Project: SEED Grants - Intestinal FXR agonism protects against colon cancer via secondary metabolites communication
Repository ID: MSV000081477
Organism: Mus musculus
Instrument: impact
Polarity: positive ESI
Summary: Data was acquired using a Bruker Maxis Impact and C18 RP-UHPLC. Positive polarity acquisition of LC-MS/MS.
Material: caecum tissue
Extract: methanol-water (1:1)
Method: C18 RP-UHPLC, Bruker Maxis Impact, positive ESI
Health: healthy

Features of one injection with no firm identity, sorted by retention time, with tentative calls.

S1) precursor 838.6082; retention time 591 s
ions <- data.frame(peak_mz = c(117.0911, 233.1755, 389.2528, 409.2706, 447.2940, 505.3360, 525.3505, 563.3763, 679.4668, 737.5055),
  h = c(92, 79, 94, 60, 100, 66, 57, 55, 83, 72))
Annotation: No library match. No confident formula. Small ions: 117.0911 C6H13O2+.

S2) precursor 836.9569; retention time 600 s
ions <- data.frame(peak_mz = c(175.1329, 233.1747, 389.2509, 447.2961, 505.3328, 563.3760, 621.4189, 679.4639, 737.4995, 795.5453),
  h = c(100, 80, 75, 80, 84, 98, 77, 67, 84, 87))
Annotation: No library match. No confident formula.

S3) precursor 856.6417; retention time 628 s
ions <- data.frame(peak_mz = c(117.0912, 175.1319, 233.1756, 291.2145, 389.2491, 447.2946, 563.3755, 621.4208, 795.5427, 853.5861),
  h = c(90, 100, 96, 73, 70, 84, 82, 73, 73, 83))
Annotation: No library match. No confident formula. Small ions: 117.0912 C6H13O2+.

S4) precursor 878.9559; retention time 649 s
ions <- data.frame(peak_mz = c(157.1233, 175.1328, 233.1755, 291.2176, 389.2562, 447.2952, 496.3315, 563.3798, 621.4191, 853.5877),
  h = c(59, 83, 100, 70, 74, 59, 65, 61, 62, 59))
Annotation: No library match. No confident formula.

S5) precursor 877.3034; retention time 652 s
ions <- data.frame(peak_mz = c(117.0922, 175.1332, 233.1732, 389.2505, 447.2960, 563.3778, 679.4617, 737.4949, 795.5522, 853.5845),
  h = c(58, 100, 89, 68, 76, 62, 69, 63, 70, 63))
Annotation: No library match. No confident formula.
